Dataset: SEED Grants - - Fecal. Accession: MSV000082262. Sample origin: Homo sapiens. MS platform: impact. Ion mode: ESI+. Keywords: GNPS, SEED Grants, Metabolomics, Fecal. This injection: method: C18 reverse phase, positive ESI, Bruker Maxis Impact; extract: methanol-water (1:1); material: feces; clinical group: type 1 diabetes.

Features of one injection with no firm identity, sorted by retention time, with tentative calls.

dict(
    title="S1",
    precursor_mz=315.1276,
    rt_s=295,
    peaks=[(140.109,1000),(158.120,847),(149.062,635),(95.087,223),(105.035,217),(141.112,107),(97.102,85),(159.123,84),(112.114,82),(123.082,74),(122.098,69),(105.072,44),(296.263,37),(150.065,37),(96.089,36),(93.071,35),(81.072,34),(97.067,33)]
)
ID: Low-mass fragments fit 122.098 C8H12N+, 97.102 C7H13+, 95.087 C7H11+.

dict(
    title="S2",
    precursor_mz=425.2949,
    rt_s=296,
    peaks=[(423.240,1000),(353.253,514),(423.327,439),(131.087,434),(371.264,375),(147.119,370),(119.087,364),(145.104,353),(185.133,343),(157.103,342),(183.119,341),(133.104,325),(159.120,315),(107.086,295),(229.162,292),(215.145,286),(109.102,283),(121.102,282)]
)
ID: Tentative composition C24H41O6+. This spectrum alone may not be enough to confirm it. Much of the strong signal is not assigned to this ion.

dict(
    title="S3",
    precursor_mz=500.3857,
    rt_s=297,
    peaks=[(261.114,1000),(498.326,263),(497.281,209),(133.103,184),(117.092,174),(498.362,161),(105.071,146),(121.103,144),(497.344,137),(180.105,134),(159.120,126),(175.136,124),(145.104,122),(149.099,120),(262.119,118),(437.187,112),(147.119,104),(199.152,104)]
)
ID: Tentative composition C24H54NO9+. This spectrum alone may not be enough to confirm it.

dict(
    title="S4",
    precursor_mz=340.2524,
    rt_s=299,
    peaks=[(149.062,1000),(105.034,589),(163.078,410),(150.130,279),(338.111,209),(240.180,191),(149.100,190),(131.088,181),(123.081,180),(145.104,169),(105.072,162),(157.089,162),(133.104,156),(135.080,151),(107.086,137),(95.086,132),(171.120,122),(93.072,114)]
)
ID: Tentative composition C19H34NO4+. This scan alone may not settle the call. Much of the strong signal is not assigned to this ion.

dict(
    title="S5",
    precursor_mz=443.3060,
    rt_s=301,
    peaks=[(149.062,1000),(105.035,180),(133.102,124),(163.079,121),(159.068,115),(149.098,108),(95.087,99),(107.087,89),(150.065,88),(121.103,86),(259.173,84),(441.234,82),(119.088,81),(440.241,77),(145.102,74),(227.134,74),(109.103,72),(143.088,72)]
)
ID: Low-mass fragments fit 121.103 C9H13+, 107.087 C8H11+, 95.087 C7H11+.

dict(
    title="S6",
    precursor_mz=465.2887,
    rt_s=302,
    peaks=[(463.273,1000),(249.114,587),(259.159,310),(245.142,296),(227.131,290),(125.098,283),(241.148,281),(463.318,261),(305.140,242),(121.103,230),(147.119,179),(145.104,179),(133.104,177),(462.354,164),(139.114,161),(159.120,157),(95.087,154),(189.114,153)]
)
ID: Low-mass fragments fit 125.098 C8H13O+, 95.087 C7H11+.

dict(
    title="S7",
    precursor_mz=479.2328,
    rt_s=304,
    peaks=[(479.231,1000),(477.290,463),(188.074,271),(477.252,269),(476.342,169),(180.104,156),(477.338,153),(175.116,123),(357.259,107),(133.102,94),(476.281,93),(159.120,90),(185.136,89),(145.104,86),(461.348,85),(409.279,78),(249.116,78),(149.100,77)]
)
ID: Unassigned.

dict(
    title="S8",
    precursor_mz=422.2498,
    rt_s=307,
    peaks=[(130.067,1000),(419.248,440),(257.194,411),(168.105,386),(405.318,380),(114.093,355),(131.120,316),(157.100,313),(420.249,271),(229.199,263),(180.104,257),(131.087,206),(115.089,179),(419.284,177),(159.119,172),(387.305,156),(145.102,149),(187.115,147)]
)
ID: Low-mass fragments fit 131.120 C6H15N2O+, 114.093 C6H12NO+.

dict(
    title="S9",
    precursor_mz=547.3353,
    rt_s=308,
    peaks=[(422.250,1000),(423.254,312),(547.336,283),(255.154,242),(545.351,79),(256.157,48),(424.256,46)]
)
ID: Likely formula C32H42N4O4 ([M+H]+, ion C32H43N4O4+). Class: Tetrapyrroles and derivatives. Confidence 0.80.
Peak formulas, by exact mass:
  422.250: C30H32NO+ loss of C2H11N3O3

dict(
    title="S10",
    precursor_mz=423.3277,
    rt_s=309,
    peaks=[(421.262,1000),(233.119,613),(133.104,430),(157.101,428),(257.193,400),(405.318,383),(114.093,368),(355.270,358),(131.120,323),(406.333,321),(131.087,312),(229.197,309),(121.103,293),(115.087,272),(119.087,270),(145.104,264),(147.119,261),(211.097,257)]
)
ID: Tentative composition C22H47O7+. This spectrum alone may not be enough to confirm it. Much of the strong signal is not assigned to this ion.

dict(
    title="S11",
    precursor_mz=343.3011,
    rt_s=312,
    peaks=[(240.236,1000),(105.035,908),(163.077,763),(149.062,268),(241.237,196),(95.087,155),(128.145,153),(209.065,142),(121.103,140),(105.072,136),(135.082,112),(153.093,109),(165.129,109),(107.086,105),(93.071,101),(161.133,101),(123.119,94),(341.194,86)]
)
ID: Low-mass fragments fit 165.129 C11H17O+, 121.103 C9H13+, 107.086 C8H11+, 95.087 C7H11+, 93.071 C7H9+.

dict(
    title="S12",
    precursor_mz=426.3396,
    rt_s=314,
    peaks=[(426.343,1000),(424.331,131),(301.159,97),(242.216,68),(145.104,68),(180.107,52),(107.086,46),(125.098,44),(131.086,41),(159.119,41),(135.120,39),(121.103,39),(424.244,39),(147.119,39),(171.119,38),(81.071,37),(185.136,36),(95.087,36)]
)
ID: Low-mass fragments fit 107.086 C8H11+, 95.087 C7H11+, 81.071 C6H9+.

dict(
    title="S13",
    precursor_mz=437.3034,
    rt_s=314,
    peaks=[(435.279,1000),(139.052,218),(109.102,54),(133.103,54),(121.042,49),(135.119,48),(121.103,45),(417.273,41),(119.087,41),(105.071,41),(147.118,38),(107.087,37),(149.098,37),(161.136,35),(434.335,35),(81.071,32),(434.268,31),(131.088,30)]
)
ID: Tentative composition C29H41O3+. This spectrum alone may not be enough to confirm it. Much of the strong signal is not assigned to this ion.

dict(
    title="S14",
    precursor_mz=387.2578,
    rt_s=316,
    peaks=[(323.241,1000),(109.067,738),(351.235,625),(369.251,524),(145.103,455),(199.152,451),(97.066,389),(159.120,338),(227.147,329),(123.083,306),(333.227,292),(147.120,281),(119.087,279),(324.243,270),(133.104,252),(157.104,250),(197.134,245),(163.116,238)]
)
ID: Tentative composition C24H35O4+. This scan alone may not settle the call. Much of the strong signal is not assigned to this ion.

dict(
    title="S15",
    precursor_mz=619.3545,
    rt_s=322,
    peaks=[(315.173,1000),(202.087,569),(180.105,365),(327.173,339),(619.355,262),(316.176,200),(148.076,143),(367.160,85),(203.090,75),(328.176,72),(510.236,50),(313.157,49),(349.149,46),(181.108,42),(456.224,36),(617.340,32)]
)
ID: [M+Na]+ of C33H48N4O6; best candidate, uncertain: Stercobilinogen, CCC1C(=O)NC(Cc2[nH]c(Cc3[nH]c(CC4NC(=O)C(C)C4CC)c(C)c3CCC(=O)O)c(CCC(=O)O)c2C)C1C. This scan alone may not settle the call. Confidence 0.70.
Chance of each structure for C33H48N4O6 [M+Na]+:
  Stercobilinogen, CCC1C(=O)NC(Cc2[nH]c(Cc3[nH]c(CC4NC(=O)C(C)C4CC)c(C)c3CCC(=O)O)c(CCC(=O)O)c2C)C1C, p=70%
  something else, p=30%
Peak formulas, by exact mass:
  202.087: C12H12NO2+
  148.076: C9H10NO+

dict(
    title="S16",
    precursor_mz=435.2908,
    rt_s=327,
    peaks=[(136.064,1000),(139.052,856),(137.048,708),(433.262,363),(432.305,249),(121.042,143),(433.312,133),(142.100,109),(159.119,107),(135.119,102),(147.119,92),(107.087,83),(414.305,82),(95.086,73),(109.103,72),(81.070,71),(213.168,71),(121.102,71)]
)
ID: Tentative composition C24H39N2O5+. This spectrum alone may not be enough to confirm it.

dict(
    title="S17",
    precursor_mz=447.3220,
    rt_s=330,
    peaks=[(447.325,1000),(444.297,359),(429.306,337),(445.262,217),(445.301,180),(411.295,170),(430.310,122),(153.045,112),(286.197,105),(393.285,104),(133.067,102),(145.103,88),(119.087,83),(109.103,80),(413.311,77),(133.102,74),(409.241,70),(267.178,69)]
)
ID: Low-mass fragments fit 133.102 C10H13+, 109.103 C8H13+.

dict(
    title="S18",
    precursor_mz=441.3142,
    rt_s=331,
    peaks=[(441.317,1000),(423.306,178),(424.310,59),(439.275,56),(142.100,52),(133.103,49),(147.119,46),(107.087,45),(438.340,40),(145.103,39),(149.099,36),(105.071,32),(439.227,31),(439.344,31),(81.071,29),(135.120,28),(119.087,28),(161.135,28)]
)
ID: Precursor loses H2O to 423.306. Low-mass fragments fit 107.087 C8H11+, 81.071 C6H9+.

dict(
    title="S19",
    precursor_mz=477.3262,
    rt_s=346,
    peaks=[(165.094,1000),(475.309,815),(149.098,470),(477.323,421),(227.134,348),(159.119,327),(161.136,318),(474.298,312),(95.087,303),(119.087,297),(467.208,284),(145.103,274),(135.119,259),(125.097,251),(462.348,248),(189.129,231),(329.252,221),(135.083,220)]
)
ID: Low-mass fragments fit 95.087 C7H11+. Tentative formulas, best first: C26H45N4O2S+ 0.15.

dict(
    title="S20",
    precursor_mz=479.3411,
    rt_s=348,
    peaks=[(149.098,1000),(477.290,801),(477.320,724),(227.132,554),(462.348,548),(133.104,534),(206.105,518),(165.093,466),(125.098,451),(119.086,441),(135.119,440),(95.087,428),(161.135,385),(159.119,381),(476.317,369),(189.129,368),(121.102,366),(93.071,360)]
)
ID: Low-mass fragments fit 125.098 C8H13O+, 121.102 C9H13+, 95.087 C7H11+, 93.071 C7H9+.

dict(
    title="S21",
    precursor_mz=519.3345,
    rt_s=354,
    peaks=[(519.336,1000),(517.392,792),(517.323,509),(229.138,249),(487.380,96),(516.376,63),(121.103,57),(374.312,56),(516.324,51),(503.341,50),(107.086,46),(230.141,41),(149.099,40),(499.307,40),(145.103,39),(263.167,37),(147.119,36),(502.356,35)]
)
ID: Low-mass fragments fit 121.103 C9H13+, 107.086 C8H11+.

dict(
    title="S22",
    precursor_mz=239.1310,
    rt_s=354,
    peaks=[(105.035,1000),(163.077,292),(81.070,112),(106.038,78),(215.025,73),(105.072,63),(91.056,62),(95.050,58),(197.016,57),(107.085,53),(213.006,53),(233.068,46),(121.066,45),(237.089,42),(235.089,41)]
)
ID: Tentative formulas, best first: C10H23O4S+ 0.56. If right, neutral C10H22O4S, [M+H]+. Assuming C10H23O4S+: main product ions: 163.077 C7H15O2S+, 121.066 C8H9O+, 107.085 C8H11+, 105.072 C5H13S+, 105.035 C4H9OS+, 95.050 C6H7O+, 91.056 C4H11S+, 81.070 C6H9+.

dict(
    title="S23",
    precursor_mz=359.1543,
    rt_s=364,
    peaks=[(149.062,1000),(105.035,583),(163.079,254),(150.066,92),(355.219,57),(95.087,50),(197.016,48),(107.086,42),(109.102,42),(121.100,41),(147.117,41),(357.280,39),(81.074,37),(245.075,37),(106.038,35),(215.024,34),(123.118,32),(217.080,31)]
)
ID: Tentative formulas, best first: C18H23N4O2S+ 0.23.

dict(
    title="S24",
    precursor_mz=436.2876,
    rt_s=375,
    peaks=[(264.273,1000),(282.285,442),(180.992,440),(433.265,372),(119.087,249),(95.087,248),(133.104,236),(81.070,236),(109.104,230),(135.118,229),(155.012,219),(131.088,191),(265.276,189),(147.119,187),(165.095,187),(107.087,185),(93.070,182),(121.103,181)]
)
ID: Low-mass fragments fit 135.118 C10H15+, 121.103 C9H13+, 107.087 C8H11+, 95.087 C7H11+, 81.070 C6H9+.

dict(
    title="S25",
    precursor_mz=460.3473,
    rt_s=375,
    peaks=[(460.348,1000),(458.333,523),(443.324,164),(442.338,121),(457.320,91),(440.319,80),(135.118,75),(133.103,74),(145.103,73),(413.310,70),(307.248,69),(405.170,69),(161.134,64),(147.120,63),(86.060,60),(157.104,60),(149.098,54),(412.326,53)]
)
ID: Precursor loses NH3 to 443.324, H2O to 442.338. Low-mass fragments fit 135.118 C10H15+, 86.060 C4H8NO+.
